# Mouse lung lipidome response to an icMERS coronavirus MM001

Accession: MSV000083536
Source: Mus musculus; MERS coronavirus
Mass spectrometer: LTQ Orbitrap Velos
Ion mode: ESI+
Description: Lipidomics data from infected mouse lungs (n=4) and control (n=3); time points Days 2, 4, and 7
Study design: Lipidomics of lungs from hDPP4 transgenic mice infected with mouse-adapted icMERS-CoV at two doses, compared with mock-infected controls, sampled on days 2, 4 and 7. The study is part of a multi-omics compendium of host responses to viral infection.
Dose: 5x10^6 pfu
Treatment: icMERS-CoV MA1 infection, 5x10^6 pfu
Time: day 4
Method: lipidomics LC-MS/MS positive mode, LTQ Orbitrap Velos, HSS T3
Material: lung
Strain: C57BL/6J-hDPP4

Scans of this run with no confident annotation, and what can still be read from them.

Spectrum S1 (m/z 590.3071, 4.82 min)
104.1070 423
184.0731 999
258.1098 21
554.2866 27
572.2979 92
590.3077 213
Best ion formula, uncertain: C28H49NO10P+. Confidence 0.51.
Fragment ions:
- 590.3077 C28H49NO10P+ (precursor)
- 572.2979 C28H47NO9P+ loss of H2O
- 184.0731 C5H15NO4P+
- 104.1070 C5H14NO+
Chance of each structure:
- 0.07 2-(prostaglandin G2)-glycero-3-phosphocholine, CCCCCC(C=CC1C2CC(OO2)C1CC=CCCCC(=O)OC(CO)COP(=O)([O-])OCC[N+](C)(C)C)OO as [M+H-H2O]+
- 0.04 CCC=CCC(O)C=CC1C2CC(OO2)C1CC=CCCCC(=O)OC(CO)COP(=O)([O-])OCC[N+](C)(C)C as [M+H]+ (in silico)
- 0.89 something else

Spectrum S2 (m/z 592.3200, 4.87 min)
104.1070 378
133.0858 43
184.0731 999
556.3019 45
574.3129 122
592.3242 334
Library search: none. Ranked ion formulas (unconfirmed): C28H51NO10P+ (score 0.49, explains 96%); C30H46N3O9+ (score 0.17, explains 96%). Neutral losses: H2O to 574.3129. Small ions: 104.1070 C5H14NO+. Often a marker: 104.1070 (choline); isomers are possible.

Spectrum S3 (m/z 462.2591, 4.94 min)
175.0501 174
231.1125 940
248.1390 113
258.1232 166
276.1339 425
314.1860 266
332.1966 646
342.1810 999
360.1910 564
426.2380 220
Ion C24H36N3O6+, likely [M+H]+ of C24H35N3O6; structure open. Confidence 0.70.
Fragment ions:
- 426.2380 C24H32N3O4+ loss of 2 H2O
- 360.1910 C19H26N3O4+
- 342.1810 C19H24N3O3+
- 332.1966 C18H26N3O3+
- 314.1860 C18H24N3O2+
- 276.1339 C14H18N3O3+
- 258.1232 C14H16N3O2+
- 248.1390 C13H18N3O2+
- 231.1125 C13H15N2O2+
- 175.0501 C9H7N2O2+
Chance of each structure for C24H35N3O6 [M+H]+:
- 0.21 O=C(NN=CCC1C(O)CC(OC2CCCCO2)C1COC1CCCCO1)c1ccncc1
- 0.07 Strophanthidin semicarbazide, CC12CCC3C(CCC4(O)CC(O)CCC34C=NNC(N)=O)C1(O)CCC2C1=CC(=O)OC1
- 0.72 something else

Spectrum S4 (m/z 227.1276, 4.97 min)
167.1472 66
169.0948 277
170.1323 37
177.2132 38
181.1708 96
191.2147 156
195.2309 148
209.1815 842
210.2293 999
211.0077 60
The ion is C12H19O4+. This scan alone may not settle the call. Much of the strong signal is not assigned to this ion.

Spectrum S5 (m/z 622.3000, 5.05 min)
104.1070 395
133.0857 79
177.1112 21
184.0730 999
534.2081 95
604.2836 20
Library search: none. Ranked ion formulas (unconfirmed): C35H44NO9+ (score 0.24, explains 93%); C33H45NNaO9+ (score 0.10, explains 100%). Small ions: 104.1070 C5H14NO+. Often a marker: 104.1070 (choline); isomers are possible.

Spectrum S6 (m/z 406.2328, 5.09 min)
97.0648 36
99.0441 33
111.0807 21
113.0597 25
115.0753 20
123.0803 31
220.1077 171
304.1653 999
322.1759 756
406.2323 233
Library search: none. Ranked ion formulas (unconfirmed): C21H32N3O5+ (score 0.58, explains 97%). If right, neutral C21H31N3O5, [M+H]+. If C21H32N3O5+: peaks explained: 322.1759 C16H24N3O4+, 304.1653 C16H22N3O3+, 220.1077 C11H14N3O2+.

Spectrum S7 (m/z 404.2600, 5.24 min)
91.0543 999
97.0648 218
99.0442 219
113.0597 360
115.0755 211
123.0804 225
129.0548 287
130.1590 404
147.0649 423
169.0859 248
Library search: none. No confident formula. Small ions: 130.1590 C8H20N+, 91.0543 C7H7+. Often a marker: 91.0543 (benzyl or tropylium); isomers are possible.

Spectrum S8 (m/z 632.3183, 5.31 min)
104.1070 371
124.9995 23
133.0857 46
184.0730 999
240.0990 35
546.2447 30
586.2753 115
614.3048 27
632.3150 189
Best ion formula, uncertain: C30H51NO11P+. Confidence 0.73.
Fragment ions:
- 632.3150 C30H51NO11P+ (precursor)
- 586.2753 C28H45NO10P+ loss of C2H6O
- 184.0730 C5H15NO4P+
- 133.0857 C6H13O3+
- 104.1070 C5H14NO+

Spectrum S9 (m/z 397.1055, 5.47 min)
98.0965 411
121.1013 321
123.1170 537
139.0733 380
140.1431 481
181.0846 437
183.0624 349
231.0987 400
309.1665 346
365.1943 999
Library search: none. No confident formula. Small ions: 140.1431 C9H18N+, 123.1170 C9H15+, 121.1013 C9H13+, 98.0965 C6H12N+.

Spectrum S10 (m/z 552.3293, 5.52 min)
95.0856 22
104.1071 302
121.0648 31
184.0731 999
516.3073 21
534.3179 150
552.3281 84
A weak lead: LPC 18:2;O2, C26H50NO9P, [M+H]+. Confidence 0.89.
Fragment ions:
- 552.3281 C26H51NO9P+ (precursor)
- 534.3179 C26H49NO8P+ loss of H2O
- 184.0731 C5H15NO4P+
- 104.1071 C5H14NO+

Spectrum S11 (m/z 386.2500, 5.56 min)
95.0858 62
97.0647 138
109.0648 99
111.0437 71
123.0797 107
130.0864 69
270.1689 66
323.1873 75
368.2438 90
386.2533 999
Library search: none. Ranked ion formulas (unconfirmed): C20H36NO6+ (score 0.10, explains 75%). Small ions: 95.0858 C7H11+.

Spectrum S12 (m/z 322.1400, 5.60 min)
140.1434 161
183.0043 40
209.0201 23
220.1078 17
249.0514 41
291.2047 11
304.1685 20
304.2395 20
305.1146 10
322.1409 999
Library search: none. Ranked ion formulas (unconfirmed): C15H20N3O5+ (score 0.55, explains 71%). If right, neutral C15H19N3O5, [M+H]+. If C15H20N3O5+: fragment formulas: 305.1146 C15H17N2O5+, 249.0514 C11H9N2O5+, 220.1078 C11H14N3O2+, 209.0201 C8H5N2O5+.

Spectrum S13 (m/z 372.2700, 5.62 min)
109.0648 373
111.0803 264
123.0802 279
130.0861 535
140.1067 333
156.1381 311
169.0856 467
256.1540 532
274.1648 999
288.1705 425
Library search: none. No confident formula.

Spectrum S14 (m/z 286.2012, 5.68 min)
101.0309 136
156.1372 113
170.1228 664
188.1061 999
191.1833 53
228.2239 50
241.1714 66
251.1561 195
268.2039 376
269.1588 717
Best ion formula, uncertain: C15H28NO4+. Much of the strong signal is not assigned to this ion.

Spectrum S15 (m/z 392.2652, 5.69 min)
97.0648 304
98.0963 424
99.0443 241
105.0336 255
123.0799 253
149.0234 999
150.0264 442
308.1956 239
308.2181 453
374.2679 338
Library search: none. No confident formula. Small ions: 98.0963 C6H12N+.

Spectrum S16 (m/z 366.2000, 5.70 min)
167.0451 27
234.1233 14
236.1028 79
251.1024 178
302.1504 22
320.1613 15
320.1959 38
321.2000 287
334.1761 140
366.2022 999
Best ion formula, uncertain: C18H28N3O5+. Confidence 0.59.
Fragment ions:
- 366.2022 C18H28N3O5+ (precursor)
- 334.1761 C17H24N3O4+ loss of CH4O
- 320.1959 C17H26N3O3+ loss of CH2O2
- 320.1613 C16H22N3O4+ loss of C2H6O
- 302.1504 C16H20N3O3+ loss of C2H8O2
- 251.1024 C12H15N2O4+
- 236.1028 C11H14N3O3+
- 234.1233 C12H16N3O2+
- 167.0451 C7H7N2O3+

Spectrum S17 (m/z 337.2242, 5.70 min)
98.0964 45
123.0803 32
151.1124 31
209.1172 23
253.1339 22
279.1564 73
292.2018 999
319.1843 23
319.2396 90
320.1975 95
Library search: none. Ranked ion formulas (unconfirmed): C17H29N4O3+ (score 0.76, explains 79%); C20H30N2NaO+ (score 0.09, explains 63%). If right, neutral C17H28N4O3, [M+H]+. If C17H29N4O3+: fragment formulas: 320.1975 C17H26N3O3+, 292.2018 C16H26N3O2+, 98.0964 C6H12N+. Neutral losses: CH3NO to 292.2018.

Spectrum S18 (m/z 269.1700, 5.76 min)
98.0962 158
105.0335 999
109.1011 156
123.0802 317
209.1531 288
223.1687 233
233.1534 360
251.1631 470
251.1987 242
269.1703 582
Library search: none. No confident formula. Small ions: 109.1011 C8H13+, 98.0962 C6H12N+.

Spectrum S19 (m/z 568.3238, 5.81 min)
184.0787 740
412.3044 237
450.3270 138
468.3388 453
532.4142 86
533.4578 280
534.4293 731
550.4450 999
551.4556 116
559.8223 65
Best ion formula, uncertain: C26H51NO10P+. This scan alone may not settle the call. Much of the strong signal is not assigned to this ion.

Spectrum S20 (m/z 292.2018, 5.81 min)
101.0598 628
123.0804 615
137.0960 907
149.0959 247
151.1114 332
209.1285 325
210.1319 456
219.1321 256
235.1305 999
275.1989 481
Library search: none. Ranked ion formulas (unconfirmed): C16H26N3O2+ (score 0.17, explains 90%).

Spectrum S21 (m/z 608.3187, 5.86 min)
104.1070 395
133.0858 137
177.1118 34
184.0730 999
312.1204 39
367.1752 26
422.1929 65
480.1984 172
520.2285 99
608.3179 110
Best ion formula, uncertain: C28H51NO11P+. Confidence 0.67.
Fragment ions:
- 608.3179 C28H51NO11P+ (precursor)
- 520.2285 C23H39NO10P+ loss of C5H12O
- 480.1984 C20H35NO10P+
- 422.1929 C18H33NO8P+
- 184.0730 C5H15NO4P+
- 133.0858 C6H13O3+
- 104.1070 C5H14NO+
Chance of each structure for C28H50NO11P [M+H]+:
- 0.39 2-(prostaglandin G2)-glycero-3-phosphocholine, CCCCCC(C=CC1C2CC(OO2)C1CC=CCCCC(=O)OC(CO)COP(=O)([O-])OCC[N+](C)(C)C)OO
- 0.04 CCCCCC(O)C=CC1C(O)CC(O)C1CC=CCC(=O)OCC(COP(=O)([O-])OCC[N+](C)(C)C)OC(C)=O
- 0.57 something else

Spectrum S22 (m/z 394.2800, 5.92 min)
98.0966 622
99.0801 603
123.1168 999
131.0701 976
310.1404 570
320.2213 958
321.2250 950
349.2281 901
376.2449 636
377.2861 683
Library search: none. Ranked ion formulas (unconfirmed): C19H40NO7+ (score 0.19, explains 66%). Small ions: 123.1168 C9H15+, 98.0966 C6H12N+.

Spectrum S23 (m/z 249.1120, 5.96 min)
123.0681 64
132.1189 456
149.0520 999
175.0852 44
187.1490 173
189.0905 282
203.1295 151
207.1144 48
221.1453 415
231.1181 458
The ion is C14H17O4+. This scan alone may not settle the call. Much of the strong signal is not assigned to this ion.

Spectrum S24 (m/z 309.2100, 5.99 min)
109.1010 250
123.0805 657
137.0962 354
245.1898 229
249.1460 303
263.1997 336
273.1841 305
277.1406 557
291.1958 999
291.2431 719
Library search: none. No confident formula. Small ions: 109.1010 C8H13+.

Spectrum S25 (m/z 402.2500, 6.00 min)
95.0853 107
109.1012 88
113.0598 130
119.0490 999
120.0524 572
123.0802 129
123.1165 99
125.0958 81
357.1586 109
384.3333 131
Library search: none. No confident formula. Small ions: 123.1165 C9H15+, 109.1012 C8H13+, 95.0853 C7H11+.

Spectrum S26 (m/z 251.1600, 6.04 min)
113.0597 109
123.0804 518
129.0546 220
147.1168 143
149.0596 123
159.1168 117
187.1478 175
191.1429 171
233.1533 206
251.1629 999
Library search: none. No confident formula.

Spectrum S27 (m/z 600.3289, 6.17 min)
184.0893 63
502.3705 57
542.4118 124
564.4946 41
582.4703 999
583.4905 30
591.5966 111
Best ion formula, uncertain: C30H51NO9P+. This scan alone may not settle the call. Much of the strong signal is not assigned to this ion.

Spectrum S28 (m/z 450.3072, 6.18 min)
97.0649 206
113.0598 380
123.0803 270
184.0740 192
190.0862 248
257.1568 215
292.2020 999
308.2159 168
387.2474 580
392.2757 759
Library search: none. No confident formula.

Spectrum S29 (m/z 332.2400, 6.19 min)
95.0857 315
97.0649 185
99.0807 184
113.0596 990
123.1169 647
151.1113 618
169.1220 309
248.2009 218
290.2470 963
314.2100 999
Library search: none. Ranked ion formulas (unconfirmed): C17H34NO5+ (score 0.29, explains 83%). Small ions: 123.1169 C9H15+, 95.0857 C7H11+.

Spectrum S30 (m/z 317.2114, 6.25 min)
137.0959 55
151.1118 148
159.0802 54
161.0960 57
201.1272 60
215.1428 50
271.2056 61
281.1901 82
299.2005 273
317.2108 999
Tentatively 15-deoxy-PGJ2, CCCCCC=CC=C1C(=O)C=CC1CC=CCCCC(=O)O (C20H28O3, [M+H]+). Confidence 0.66.
Fragment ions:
- 317.2108 C20H29O3+ (precursor)
- 299.2005 C20H27O2+ loss of H2O
- 281.1901 C20H25O+ loss of 2 H2O
- 271.2056 C19H27O+ loss of CH2O2
- 215.1428 C15H19O+
- 201.1272 C14H17O+
- 161.0960 C11H13O+
- 159.0802 C11H11O+
- 151.1118 C10H15O+
- 137.0959 C9H13O+
Chance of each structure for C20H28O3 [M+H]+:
- 0.66 15-deoxy-PGJ2, CCCCCC=CC=C1C(=O)C=CC1CC=CCCCC(=O)O
- 0.34 something else

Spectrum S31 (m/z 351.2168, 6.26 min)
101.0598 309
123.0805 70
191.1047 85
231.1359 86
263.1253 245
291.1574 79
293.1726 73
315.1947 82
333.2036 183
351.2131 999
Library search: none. No confident formula. Neutral losses: 2 H2O to 315.1947.

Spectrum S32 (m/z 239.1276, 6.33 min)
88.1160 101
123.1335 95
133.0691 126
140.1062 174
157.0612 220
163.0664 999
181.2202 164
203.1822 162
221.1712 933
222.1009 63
Best ion formula, uncertain: C13H19O4+. This ion alone may not settle the call. Much of the strong signal is not assigned to this ion.

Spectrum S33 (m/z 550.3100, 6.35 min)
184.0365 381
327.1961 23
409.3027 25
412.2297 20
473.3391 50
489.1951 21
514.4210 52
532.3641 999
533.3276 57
Best ion formula, uncertain: C26H49NO9P+. This scan alone may not settle the call. Much of the strong signal is not assigned to this ion.

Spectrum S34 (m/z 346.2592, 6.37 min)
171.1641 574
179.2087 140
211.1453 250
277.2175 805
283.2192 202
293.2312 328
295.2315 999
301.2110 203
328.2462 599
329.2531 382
Best ion formula, uncertain: C18H36NO5+. This scan alone may not settle the call.
